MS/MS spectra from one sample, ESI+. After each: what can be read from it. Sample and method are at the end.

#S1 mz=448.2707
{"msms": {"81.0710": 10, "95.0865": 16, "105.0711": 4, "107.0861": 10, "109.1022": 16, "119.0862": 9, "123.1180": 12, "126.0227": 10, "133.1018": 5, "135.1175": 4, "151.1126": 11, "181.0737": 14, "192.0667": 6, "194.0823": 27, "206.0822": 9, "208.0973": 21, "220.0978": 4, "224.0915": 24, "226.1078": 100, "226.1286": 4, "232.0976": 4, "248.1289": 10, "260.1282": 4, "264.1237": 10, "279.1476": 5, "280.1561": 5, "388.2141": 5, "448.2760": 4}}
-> Best ion formula, uncertain: C25H38NO6+. It comes off at 981 s.
Fragment ions: 81.0710 C6H9+ | 95.0865 C7H11+ | 105.0711 C8H9+ | 107.0861 C8H11+ | 109.1022 C8H13+ | 119.0862 C9H11+ | 123.1180 C9H15+ | 133.1018 C10H13+ | 135.1175 C10H15+ | 151.1126 C10H15O+ | 181.0737 C9H11NO3+• | 192.0667 C10H10NO3+ | 194.0823 C10H12NO3+ | 206.0822 C11H12NO3+ | 208.0973 C11H14NO3+ | 220.0978 C12H14NO3+ | 224.0915 C11H14NO4+ | 226.1078 C11H16NO4+ | 248.1289 C14H18NO3+ | 260.1282 C15H18NO3+ | 264.1237 C14H18NO4+ | 280.1561 C15H22NO4+ | 388.2141 C22H30NO5+ (C3H8O lost) | 448.2760 precursor

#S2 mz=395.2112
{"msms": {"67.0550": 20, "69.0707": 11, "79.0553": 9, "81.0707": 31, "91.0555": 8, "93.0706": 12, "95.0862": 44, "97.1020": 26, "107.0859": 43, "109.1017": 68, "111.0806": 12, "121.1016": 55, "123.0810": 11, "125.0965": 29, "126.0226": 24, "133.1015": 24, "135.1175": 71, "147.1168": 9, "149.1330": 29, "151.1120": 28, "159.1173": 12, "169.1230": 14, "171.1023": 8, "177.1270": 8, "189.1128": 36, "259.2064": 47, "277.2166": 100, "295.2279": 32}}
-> Small ions: 159.1173 C12H15+, 149.1330 C11H17+, 147.1168 C11H15+, 135.1175 C10H15+, 133.1015 C10H13+, 121.1016 C9H13+, 109.1017 C8H13+, 107.0859 C8H11+, 97.1020 C7H13+, 95.0862 C7H11+, 93.0706 C7H9+, 91.0555 C7H7+, 81.0707 C6H9+, 79.0553 C6H7+, 69.0707 C5H9+, 67.0550 C5H7+. It comes off at 982 s.

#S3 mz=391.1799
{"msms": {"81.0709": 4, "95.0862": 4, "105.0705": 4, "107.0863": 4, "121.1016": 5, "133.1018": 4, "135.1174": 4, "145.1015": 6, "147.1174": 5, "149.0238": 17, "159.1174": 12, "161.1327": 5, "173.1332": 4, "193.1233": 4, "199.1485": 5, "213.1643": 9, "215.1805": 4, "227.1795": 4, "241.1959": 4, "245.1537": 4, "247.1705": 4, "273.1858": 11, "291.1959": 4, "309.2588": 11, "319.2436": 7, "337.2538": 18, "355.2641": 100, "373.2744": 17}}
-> Small ions: 161.1327 C12H17+, 159.1174 C12H15+, 147.1174 C11H15+, 145.1015 C11H13+. It comes off at 984 s.

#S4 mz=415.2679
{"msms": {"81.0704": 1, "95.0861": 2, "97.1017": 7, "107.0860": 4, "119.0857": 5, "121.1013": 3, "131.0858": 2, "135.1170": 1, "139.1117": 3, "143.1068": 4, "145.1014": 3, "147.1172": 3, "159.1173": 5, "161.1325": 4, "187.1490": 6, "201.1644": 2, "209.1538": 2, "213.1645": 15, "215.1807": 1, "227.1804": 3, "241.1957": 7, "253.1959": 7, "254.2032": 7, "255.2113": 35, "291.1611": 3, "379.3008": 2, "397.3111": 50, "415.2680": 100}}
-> Small ions: 161.1325 C12H17+, 159.1173 C12H15+, 147.1172 C11H15+, 145.1014 C11H13+, 121.1013 C9H13+, 119.0857 C9H11+, 107.0860 C8H11+, 97.1017 C7H13+. It comes off at 988 s.

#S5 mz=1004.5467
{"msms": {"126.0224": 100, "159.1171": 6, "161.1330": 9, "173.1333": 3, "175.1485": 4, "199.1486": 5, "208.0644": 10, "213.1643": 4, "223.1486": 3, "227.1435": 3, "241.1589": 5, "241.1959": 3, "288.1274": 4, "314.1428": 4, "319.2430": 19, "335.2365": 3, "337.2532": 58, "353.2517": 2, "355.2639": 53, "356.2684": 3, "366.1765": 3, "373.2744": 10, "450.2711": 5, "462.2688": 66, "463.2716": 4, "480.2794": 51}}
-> Small ions: 161.1330 C12H17+, 159.1171 C12H15+. It comes off at 991 s.

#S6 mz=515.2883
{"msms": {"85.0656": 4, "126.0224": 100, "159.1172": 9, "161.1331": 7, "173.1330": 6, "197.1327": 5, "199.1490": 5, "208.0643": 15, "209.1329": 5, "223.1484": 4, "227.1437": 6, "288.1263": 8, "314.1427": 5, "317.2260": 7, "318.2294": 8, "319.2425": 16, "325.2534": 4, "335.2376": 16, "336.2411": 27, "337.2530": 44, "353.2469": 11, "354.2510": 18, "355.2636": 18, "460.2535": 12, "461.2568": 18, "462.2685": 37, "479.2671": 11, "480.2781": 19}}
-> Best ion formula, uncertain: C26H44NO7S+. What was isolated is the M+1 isotope of that ion. It comes off at 992 s.

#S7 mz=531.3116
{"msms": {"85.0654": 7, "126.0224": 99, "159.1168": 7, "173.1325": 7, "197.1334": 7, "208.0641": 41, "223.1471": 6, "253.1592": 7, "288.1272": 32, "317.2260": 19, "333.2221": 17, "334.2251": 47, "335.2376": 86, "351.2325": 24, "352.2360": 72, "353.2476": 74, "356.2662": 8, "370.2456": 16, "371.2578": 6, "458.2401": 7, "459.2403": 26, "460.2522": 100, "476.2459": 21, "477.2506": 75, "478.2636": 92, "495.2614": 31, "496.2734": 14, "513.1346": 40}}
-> Likely formula C26H43NO7S ([M+NH4]+, ion C26H47N2O7S+). Likely class: Steroids and steroid derivatives. It comes off at 994 s.
Chance of each structure for C26H43NO7S [M+NH4]+: 7-oxo-taurodeoxycholate, CC(CCC(=O)NCCS(=O)(=O)O)C1CCC2C3C(=O)CC4CC(O)CCC4(C)C3CC(O)C12C: 14% | CC(CCC(=O)NCCS(=O)(=O)O)C1CCC2C3C(=CC(O)C12C)C1(C)CCC(O)CC1CC3O: 4% | not listed: 82%
Fragment ions: 85.0654 C5H9O+ | 126.0224 C2H8NO3S+ | 159.1168 C12H15+ | 173.1325 C13H17+ | 197.1334 C15H17+ | 208.0641 C7H14NO4S+ | 288.1272 C13H22NO4S+ | 334.2251 C16H32NO6+ | 352.2360 C16H34NO7+ | 370.2456 C23H34N2S+• | 460.2522 C26H38NO4S+ (H9NO3 lost) | 478.2636 C26H40NO5S+ (2 H2O + NH3 lost) | 496.2734 C26H42NO6S+ (H2O + NH3 lost)

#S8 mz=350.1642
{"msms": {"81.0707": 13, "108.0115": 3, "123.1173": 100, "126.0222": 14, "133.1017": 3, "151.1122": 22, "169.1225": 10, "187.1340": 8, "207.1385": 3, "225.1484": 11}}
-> Formula candidates: C15H28NO6S+, score 0.66. If right, neutral C15H27NO6S, [M+H]+. Assuming C15H28NO6S+: assigned ions: 225.1484 C13H21O3+, 187.1340 C10H19O3+, 169.1225 C10H17O2+, 151.1122 C10H15O+, 126.0222 C2H8NO3S+, 123.1173 C9H15+, 81.0707 C6H9+. It comes off at 996 s.

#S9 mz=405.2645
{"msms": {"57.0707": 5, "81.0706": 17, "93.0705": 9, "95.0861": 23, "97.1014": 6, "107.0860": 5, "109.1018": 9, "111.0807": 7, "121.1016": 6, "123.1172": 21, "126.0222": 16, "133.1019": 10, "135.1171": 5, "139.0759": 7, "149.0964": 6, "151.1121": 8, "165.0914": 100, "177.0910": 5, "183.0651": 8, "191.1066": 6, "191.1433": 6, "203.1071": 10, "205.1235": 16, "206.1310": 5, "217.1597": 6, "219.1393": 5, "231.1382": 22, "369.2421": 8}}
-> Likely formula C24H36O5 ([M+H]+, ion C24H37O5+). It comes off at 1000 s.
Fragment ions: 57.0707 C4H9+ | 81.0706 C6H9+ | 93.0705 C7H9+ | 95.0861 C7H11+ | 97.1014 C7H13+ | 107.0860 C8H11+ | 109.1018 C8H13+ | 111.0807 C7H11O+ | 121.1016 C9H13+ | 123.1172 C9H15+ | 133.1019 C10H13+ | 135.1171 C10H15+ | 139.0759 C8H11O2+ | 149.0964 C10H13O+ | 151.1121 C10H15O+ | 165.0914 C10H13O2+ | 177.0910 C11H13O2+ | 183.0651 C9H11O4+ | 191.1066 C12H15O2+ | 191.1433 C13H19O+ | 203.1071 C13H15O2+ | 205.1235 C13H17O2+ | 217.1597 C15H21O+ | 219.1393 C14H19O2+ | 231.1382 C15H19O2+ | 369.2421 C24H33O3+ (2 H2O lost)

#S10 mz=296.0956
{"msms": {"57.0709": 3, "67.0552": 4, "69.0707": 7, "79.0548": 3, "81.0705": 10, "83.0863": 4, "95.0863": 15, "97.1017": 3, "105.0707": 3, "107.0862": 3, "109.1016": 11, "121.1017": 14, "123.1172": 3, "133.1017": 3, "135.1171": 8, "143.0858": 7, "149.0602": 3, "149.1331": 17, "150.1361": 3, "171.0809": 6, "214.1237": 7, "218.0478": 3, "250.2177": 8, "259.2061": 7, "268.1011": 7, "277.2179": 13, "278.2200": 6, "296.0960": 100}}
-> Mass differences fit CO to 268.1011. Formula candidates: C14H18NO4S+, score 0.77; C16H20Cl2N+, score 0.09. If right, neutral C14H17NO4S, [M+H]+. Assuming C14H18NO4S+: fragment formulas: 268.1011 C13H18NO3S+, 218.0478 C8H12NO4S+, 214.1237 C14H16NO+, 171.0809 C12H11O+, 149.1331 C11H17+, 149.0602 C9H9O2+, 143.0858 C11H11+, 135.1171 C10H15+, 133.1017 C10H13+, 123.1172 C9H15+, 121.1017 C9H13+, 109.1016 C8H13+, 107.0862 C8H11+, 105.0707 C8H9+, 97.1017 C7H13+, 95.0863 C7H11+, 83.0863 C6H11+, 81.0705 C6H9+, 79.0548 C6H7+, 69.0707 C5H9+, 67.0552 C5H7+, 57.0709 C4H9+. It comes off at 1000 s.

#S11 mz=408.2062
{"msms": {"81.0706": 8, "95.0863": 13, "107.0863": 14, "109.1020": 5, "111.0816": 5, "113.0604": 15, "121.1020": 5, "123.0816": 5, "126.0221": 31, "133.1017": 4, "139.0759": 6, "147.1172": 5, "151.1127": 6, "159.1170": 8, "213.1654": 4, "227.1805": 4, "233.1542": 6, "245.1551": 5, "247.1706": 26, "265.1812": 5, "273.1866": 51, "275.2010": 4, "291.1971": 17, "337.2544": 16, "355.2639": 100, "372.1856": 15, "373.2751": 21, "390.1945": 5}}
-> Mass differences fit 2 H2O to 372.1856. Small ions: 159.1170 C12H15+, 151.1127 C10H15O+, 147.1172 C11H15+, 123.0816 C8H11O+, 113.0604 C6H9O2+, 107.0863 C8H11+, 95.0863 C7H11+, 81.0706 C6H9+. It comes off at 1002 s.

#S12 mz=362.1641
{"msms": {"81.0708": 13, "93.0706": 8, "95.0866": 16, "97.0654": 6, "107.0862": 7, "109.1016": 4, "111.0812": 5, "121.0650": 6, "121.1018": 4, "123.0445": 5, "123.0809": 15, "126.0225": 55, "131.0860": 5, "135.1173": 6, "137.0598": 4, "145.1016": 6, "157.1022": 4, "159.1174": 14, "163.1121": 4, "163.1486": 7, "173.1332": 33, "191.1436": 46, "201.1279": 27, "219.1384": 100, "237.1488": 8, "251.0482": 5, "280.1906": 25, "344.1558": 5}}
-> Likely formula C16H27NO6S ([M+H]+, ion C16H28NO6S+). It comes off at 1004 s.
Fragment ions: 81.0708 C6H9+ | 93.0706 C7H9+ | 95.0866 C7H11+ | 97.0654 C6H9O+ | 107.0862 C8H11+ | 109.1016 C8H13+ | 111.0812 C7H11O+ | 121.0650 C8H9O+ | 123.0445 C7H7O2+ | 123.0809 C8H11O+ | 126.0225 C2H8NO3S+ | 131.0860 C10H11+ | 135.1173 C10H15+ | 145.1016 C11H13+ | 159.1174 C12H15+ | 163.1121 C11H15O+ | 163.1486 C12H19+ | 173.1332 C13H17+ | 191.1436 C13H19O+ | 201.1279 C14H17O+ | 219.1384 C14H19O2+ | 237.1488 C14H21O3+ | 280.1906 C16H26NO3+ (H2O3S lost) | 344.1558 C16H26NO5S+ (H2O lost)

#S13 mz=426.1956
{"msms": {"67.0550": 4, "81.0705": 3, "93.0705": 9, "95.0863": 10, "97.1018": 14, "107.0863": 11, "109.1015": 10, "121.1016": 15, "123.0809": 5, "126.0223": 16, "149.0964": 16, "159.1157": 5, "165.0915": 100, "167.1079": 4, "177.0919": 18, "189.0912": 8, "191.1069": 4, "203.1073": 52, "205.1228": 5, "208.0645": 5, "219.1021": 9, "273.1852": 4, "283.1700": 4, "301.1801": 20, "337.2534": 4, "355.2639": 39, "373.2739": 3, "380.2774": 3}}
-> Likely formula C21H31NO6S ([M+H]+, ion C21H32NO6S+). It comes off at 1005 s.
Fragment ions: 93.0705 C7H9+ | 95.0863 C7H11+ | 97.1018 C7H13+ | 107.0863 C8H11+ | 109.1015 C8H13+ | 121.1016 C9H13+ | 123.0809 C8H11O+ | 126.0223 C2H8NO3S+ | 149.0964 C10H13O+ | 165.0915 C10H13O2+ | 167.1079 C10H15O2+ | 177.0919 C11H13O2+ | 189.0912 C12H13O2+ | 203.1073 C13H15O2+ | 205.1228 C13H17O2+ | 208.0645 C7H14NO4S+ | 219.1021 C13H15O3+ | 273.1852 C18H25O2+ | 283.1700 C19H23O2+ | 301.1801 C19H25O3+

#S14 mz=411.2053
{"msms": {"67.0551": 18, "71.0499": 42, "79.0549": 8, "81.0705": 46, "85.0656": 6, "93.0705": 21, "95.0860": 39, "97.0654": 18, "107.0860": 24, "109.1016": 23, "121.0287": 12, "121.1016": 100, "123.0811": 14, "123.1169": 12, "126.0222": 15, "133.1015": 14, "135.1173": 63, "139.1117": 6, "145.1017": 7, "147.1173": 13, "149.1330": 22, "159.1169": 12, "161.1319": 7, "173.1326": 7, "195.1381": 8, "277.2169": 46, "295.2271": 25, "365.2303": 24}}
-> Small ions: 173.1326 C13H17+, 159.1169 C12H15+, 149.1330 C11H17+, 147.1173 C11H15+, 145.1017 C11H13+, 135.1173 C10H15+, 133.1015 C10H13+, 123.1169 C9H15+, 123.0811 C8H11O+, 121.1016 C9H13+, 109.1016 C8H13+, 107.0860 C8H11+, 97.0654 C6H9O+, 95.0860 C7H11+, 93.0705 C7H9+, 85.0656 C5H9O+, 81.0705 C6H9+, 79.0549 C6H7+, 71.0499 C4H7O+, 67.0551 C5H7+. It comes off at 1007 s.

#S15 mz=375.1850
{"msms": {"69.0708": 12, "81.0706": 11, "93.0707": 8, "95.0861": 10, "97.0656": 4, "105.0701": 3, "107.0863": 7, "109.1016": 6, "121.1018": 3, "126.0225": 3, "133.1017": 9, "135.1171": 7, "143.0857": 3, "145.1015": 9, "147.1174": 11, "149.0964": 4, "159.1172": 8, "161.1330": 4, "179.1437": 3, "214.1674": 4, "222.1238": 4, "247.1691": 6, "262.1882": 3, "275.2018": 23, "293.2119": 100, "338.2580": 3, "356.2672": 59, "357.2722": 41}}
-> Small ions: 159.1172 C12H15+, 147.1174 C11H15+, 145.1015 C11H13+, 135.1171 C10H15+, 133.1017 C10H13+, 109.1016 C8H13+, 107.0863 C8H11+, 95.0861 C7H11+, 93.0707 C7H9+, 81.0706 C6H9+, 69.0708 C5H9+. It comes off at 1011 s.

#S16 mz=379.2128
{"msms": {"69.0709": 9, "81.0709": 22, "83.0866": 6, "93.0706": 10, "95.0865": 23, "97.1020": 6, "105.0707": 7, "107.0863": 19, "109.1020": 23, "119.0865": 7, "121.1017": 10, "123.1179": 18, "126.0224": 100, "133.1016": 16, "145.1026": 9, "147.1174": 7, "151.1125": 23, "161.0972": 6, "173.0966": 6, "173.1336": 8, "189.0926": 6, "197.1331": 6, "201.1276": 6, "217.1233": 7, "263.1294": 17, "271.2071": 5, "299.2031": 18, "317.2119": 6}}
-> Best ion formula, uncertain: C21H31O6+. This ion alone may not settle the call. It comes off at 1019 s.
Fragment ions: 69.0709 C5H9+ | 81.0709 C6H9+ | 83.0866 C6H11+ | 93.0706 C7H9+ | 95.0865 C7H11+ | 97.1020 C7H13+ | 105.0707 C8H9+ | 107.0863 C8H11+ | 109.1020 C8H13+ | 119.0865 C9H11+ | 121.1017 C9H13+ | 123.1179 C9H15+ | 133.1016 C10H13+ | 145.1026 C11H13+ | 147.1174 C11H15+ | 151.1125 C10H15O+ | 161.0972 C11H13O+ | 173.0966 C12H13O+ | 173.1336 C13H17+ | 189.0926 C12H13O2+ | 197.1331 C15H17+ | 201.1276 C14H17O+ | 217.1233 C14H17O2+ | 263.1294 C15H19O4+ | 271.2071 C19H27O+ | 299.2031 C20H27O2+ (CH4O4 lost) | 317.2119 C20H29O3+ (CH2O3 lost)

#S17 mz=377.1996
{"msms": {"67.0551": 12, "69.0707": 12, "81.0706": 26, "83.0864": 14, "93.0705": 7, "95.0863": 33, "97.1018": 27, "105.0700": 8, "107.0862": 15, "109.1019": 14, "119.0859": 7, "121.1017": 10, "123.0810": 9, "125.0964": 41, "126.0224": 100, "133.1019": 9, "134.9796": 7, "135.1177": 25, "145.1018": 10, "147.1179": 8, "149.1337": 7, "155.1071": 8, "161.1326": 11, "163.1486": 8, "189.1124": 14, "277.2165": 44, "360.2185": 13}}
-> Best ion formula, uncertain: C18H33O6S+. This ion alone may not settle the call. It comes off at 1020 s.
Fragment ions: 67.0551 C5H7+ | 69.0707 C5H9+ | 81.0706 C6H9+ | 83.0864 C6H11+ | 93.0705 C7H9+ | 95.0863 C7H11+ | 97.1018 C7H13+ | 105.0700 C8H9+ | 107.0862 C8H11+ | 109.1019 C8H13+ | 119.0859 C9H11+ | 121.1017 C9H13+ | 123.0810 C8H11O+ | 125.0964 C8H13O+ | 133.1019 C10H13+ | 135.1177 C10H15+ | 145.1018 C11H13+ | 147.1179 C11H15+ | 149.1337 C11H17+ | 155.1071 C9H15O2+ | 161.1326 C12H17+ | 163.1486 C12H19+ | 189.1124 C9H17O4+ | 277.2165 C18H29O2+ (H4O4S lost)

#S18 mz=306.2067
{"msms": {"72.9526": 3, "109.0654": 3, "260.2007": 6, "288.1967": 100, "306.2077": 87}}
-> Likely formula C18H27NO3 ([M+H]+, ion C18H28NO3+). It comes off at 1026 s.
Chance of each structure for C18H27NO3 [M+H]+: COc1cc2c(cc1O)CCN1CC(CC(C)C)C(O)CC21: 14% | CC(C)CC1CN2CCc3cc(O)c(CO)cc3C2CC1O: 6% | CC(C)CC1CN2CCc3cc(CO)c(O)cc3C2CC1O: 5% | not listed: 75%
Fragment ions: 260.2007 C17H26NO+ (CH2O2 lost) | 288.1967 C18H26NO2+ (H2O lost) | 306.2077 precursor

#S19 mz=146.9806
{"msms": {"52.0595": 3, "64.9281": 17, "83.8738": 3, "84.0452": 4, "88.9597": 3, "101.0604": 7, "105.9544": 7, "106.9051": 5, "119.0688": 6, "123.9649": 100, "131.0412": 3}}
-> Likely inorganic or metal-containing ion. It comes off at 1026 s.

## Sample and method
Organism: Mus musculus
Mass spectrometer: Q-Exactive
Study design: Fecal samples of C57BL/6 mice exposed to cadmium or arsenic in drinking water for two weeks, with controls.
Medium: drinking water
Strain: C57BL/6
Time: 2 weeks exposure
Method: nanoLC Q-Exactive positive DDA
Material: feces
Title: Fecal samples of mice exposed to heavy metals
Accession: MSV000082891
